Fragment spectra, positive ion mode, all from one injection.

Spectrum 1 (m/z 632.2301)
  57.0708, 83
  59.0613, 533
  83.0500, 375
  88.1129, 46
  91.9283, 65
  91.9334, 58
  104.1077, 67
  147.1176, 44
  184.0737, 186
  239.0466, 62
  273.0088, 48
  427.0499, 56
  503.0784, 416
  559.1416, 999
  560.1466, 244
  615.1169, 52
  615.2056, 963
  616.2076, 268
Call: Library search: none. Formula candidates: C24H39N3NaO15+ 0.09. Neutral losses: NH3 to 615.2056. Low-mass fragments fit 104.1077 C5H14NO+, 59.0613 C2H7N2+, 57.0708 C4H9+. It comes off at 207 s.

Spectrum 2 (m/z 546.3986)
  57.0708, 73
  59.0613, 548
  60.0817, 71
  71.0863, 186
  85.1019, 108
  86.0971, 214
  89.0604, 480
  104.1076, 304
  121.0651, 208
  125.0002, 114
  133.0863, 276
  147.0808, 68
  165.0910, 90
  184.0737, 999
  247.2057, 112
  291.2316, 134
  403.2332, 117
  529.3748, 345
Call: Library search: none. No confident formula. Neutral losses: NH3 to 529.3748. Low-mass fragments fit 104.1076 C5H14NO+, 89.0604 C4H9O2+, 86.0971 C5H12N+, 85.1019 C6H13+, 71.0863 C5H11+, 60.0817 C3H10N+, 59.0613 C2H7N2+, 57.0708 C4H9+. It comes off at 208 s.

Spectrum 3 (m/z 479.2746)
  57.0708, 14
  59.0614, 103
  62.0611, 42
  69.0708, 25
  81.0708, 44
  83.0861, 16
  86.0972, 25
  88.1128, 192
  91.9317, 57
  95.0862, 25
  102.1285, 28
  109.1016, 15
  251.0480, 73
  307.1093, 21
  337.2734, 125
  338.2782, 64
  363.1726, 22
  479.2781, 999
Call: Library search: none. No confident formula. Low-mass fragments fit 102.1285 C6H16N+, 95.0862 C7H11+, 88.1128 C5H14N+, 86.0972 C5H12N+, 81.0708 C6H9+, 69.0708 C5H9+, 62.0611 C2H8NO+, 59.0614 C2H7N2+. It comes off at 210 s.

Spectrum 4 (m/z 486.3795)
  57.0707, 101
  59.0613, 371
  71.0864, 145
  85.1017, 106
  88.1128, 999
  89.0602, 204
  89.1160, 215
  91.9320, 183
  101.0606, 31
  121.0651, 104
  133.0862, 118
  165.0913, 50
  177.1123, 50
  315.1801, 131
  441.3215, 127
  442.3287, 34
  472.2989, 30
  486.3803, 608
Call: Ion formula probably C27H52NO6+. It comes off at 210 s.

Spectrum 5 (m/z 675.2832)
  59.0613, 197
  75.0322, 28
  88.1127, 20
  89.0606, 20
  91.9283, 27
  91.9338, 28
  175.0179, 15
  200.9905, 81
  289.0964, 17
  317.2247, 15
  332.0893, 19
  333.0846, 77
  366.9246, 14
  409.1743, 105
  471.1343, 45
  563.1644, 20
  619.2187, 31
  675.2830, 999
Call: Ion formula probably C33H50NaO9P2+. Another ion of the same compound would help confirm this. It comes off at 210 s.

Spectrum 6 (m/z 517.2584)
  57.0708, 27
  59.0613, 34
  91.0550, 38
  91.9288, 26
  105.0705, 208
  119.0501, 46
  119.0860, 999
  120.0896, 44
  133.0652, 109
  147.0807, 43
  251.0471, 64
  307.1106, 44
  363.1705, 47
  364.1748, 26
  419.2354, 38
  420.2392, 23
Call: Ion formula probably C32H37O6+. Another ion of the same compound would help confirm this. It comes off at 210 s.

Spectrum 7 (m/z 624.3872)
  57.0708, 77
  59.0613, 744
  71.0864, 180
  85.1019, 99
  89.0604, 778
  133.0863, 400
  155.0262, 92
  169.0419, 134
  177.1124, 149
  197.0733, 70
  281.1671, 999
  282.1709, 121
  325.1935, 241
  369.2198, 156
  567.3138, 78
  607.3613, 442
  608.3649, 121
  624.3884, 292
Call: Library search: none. Formula candidates: C32H54N3O9+ 0.44. Neutral losses: NH3 to 607.3613. Low-mass fragments fit 89.0604 C4H9O2+, 85.1019 C6H13+, 71.0864 C5H11+, 59.0613 C2H7N2+, 57.0708 C4H9+. It comes off at 211 s.

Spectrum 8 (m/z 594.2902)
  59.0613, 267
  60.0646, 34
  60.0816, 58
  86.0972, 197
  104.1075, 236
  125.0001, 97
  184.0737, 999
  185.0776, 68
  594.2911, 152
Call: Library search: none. No confident formula. Low-mass fragments fit 104.1075 C5H14NO+, 86.0972 C5H12N+, 60.0816 C3H10N+, 59.0613 C2H7N2+. It comes off at 212 s.

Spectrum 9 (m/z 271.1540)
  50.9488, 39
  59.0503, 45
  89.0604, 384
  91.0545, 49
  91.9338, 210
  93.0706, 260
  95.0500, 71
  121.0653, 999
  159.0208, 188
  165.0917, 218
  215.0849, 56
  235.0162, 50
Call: Likely 2-[2-[2-(2-phenoxyethoxy)ethoxy]ethoxy]ethanol, OCCOCCOCCOCCOc1ccccc1 (C14H22O5, [M+H]+). Class: Phenol ethers. It comes off at 212 s.
Structure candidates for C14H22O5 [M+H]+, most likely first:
2-[2-[2-(2-phenoxyethoxy)ethoxy]ethoxy]ethanol, OCCOCCOCCOCCOc1ccccc1 (0.74)
something else (0.26)

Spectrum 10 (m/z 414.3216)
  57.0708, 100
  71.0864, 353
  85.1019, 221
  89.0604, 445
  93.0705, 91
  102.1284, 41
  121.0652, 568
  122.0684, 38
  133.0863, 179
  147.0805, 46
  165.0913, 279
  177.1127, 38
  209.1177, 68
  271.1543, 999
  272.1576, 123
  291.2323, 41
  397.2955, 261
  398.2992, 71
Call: Ion C23H44NO5+, likely [M+NH4]+ of C23H40O5; structure open. It comes off at 212 s.
Structure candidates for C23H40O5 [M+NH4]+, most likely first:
CCCCCCC(C)(C)c1ccc(OCCOCCOCCOCCO)cc1 (0.30)
something else (0.70)

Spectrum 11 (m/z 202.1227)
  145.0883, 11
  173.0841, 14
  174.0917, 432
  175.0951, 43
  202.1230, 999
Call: Tentatively 6-ethoxy-2,4-dimethylquinoline, CCOc1ccc2nc(C)cc(C)c2c1 (C13H15NO, [M+H]+). It comes off at 213 s.
Structure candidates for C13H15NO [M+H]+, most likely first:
6-ethoxy-2,4-dimethylquinoline, CCOc1ccc2nc(C)cc(C)c2c1 (0.67)
something else (0.33)

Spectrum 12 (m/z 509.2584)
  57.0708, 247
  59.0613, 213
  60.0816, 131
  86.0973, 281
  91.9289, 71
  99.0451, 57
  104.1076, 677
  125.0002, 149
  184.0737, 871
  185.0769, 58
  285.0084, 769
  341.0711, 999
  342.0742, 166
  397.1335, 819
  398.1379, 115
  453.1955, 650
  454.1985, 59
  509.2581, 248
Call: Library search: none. No confident formula. Neutral losses: C4H8 to 453.1955. Low-mass fragments fit 104.1076 C5H14NO+, 86.0973 C5H12N+, 60.0816 C3H10N+, 59.0613 C2H7N2+, 57.0708 C4H9+. It comes off at 213 s.

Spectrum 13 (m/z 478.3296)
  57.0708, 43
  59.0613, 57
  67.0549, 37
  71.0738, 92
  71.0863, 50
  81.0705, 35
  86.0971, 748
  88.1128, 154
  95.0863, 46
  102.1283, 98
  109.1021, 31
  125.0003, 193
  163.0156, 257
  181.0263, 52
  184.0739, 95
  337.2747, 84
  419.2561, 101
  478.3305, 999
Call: Likely the lipid LPC 16:0 (C24H50NO7P, [M+H-H2O]+). It comes off at 213 s.

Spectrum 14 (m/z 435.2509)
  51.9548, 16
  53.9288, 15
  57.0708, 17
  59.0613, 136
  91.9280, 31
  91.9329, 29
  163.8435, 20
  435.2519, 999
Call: Ion formula probably C23H40KO5+. Another ion of the same compound would help confirm this. It comes off at 213 s.

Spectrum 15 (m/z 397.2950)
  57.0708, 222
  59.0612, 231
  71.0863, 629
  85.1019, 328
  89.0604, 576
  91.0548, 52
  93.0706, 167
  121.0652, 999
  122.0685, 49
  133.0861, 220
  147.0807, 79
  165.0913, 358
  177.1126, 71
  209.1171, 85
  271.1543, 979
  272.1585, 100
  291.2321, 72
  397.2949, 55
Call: Tentatively nonoxynol 4, CCCCCCCCCc1ccc(OCCOCCOCCOCCO)cc1 or a related isomer (C23H40O5, [M+H]+). Class: Phenol ethers. It comes off at 214 s.
Structure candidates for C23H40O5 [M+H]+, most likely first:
CCCCCCC(C)(C)c1ccc(OCCOCCOCCOCCO)cc1 (0.08)
nonoxynol 4, CCCCCCCCCc1ccc(OCCOCCOCCOCCO)cc1 (0.07)
something else (0.85)

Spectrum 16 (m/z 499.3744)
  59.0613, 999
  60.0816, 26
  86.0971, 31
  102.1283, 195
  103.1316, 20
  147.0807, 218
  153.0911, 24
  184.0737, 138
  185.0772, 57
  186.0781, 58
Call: Ion formula probably C27H51N2O6+. Another ion of the same compound would help confirm this. It comes off at 214 s.

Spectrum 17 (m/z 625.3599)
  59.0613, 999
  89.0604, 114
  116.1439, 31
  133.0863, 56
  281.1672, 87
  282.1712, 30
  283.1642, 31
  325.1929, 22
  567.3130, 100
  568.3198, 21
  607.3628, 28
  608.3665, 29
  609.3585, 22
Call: Ion formula probably C28H58NaO11S+. This spectrum alone may not be enough to confirm it. Some main peaks are unassigned, so the spectrum may be mixed. It comes off at 214 s.

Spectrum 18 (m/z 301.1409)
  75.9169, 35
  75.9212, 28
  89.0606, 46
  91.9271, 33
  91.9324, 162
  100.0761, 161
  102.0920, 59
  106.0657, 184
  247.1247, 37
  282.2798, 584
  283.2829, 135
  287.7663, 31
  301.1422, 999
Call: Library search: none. No confident formula. Low-mass fragments fit 106.0657 C7H8N+, 89.0606 C4H9O2+. It comes off at 214 s.

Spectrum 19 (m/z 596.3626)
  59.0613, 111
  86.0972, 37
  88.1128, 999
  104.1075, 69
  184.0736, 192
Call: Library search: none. No confident formula. Low-mass fragments fit 104.1075 C5H14NO+, 88.1128 C5H14N+, 59.0613 C2H7N2+. It comes off at 215 s.

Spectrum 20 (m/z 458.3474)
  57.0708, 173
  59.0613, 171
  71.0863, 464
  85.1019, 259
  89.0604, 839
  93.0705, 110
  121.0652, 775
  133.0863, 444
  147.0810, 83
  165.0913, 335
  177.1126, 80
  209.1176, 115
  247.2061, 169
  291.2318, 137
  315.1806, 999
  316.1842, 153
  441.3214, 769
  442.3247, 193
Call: Tentatively CCCCCCCCCc1ccc(OCCOCCOCCOCCOCCO)cc1 or a related isomer (C25H44O6, [M+NH4]+). Class: Benzene and substituted derivatives. It comes off at 215 s.
Structure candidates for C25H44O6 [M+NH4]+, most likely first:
CCCCCCC(C)(C)c1ccc(OCCOCCOCCOCCOCCO)cc1 (0.28)
CCCCCCCCCc1ccc(OCCOCCOCCOCCOCCO)cc1 (0.14)
something else (0.58)

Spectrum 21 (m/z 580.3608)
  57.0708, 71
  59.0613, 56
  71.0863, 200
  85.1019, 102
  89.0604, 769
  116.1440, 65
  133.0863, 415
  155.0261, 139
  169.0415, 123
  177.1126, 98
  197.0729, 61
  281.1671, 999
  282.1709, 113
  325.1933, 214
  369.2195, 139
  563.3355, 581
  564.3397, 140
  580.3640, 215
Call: Ion formula probably C29H55ClNO8+. It comes off at 215 s.
Structure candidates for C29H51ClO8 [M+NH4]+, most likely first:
CCCCCCCCCc1ccc(OCCOCCOCCOCCOCCOCCOCCO)c(Cl)c1 (in silico) (0.18)
something else (0.82)

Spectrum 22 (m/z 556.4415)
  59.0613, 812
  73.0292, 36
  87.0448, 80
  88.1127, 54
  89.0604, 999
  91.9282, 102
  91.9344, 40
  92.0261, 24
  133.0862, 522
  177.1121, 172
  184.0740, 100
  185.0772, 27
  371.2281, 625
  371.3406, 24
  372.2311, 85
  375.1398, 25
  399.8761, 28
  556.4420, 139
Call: Tentatively Octaethylene glycol monododecyl ether, CCCCCCCCCCCCOCCOCCOCCOCCOCCOCCOCCOCCO or a related isomer (C28H58O9, [M+NH4]+). It comes off at 217 s.
Structure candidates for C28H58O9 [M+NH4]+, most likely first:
Octaethylene glycol monododecyl ether, CCCCCCCCCCCCOCCOCCOCCOCCOCCOCCOCCOCCO (0.65)
something else (0.35)

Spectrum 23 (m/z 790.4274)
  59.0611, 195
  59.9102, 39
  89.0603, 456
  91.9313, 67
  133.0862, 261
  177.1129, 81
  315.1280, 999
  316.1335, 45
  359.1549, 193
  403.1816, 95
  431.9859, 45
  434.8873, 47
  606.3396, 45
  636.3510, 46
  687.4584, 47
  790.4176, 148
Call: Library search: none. No confident formula. Low-mass fragments fit 89.0603 C4H9O2+, 59.0611 C2H7N2+. It comes off at 218 s.

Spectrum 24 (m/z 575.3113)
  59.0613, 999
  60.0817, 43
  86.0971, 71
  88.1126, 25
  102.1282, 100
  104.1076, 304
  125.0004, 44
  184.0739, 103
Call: Ion formula C30H49NaO7P+; adduct and structure open. Another ion of the same compound would help confirm this. Some main peaks are unassigned, so the spectrum may be mixed. It comes off at 218 s.

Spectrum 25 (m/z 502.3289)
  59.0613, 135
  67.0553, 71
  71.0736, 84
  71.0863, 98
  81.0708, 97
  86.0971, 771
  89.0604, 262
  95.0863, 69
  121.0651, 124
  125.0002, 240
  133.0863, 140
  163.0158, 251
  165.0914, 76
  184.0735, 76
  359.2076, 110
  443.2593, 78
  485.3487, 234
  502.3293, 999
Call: Ion formula probably C26H49NO6P+. It comes off at 219 s.

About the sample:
Species: Homo sapiens
MS platform: Q-Exactive
Preparation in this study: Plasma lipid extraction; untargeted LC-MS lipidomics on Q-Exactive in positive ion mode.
Method: positive mode LC-MS, Q-Exactive
Material: plasma
Clinical group: early-stage lung cancer
Study: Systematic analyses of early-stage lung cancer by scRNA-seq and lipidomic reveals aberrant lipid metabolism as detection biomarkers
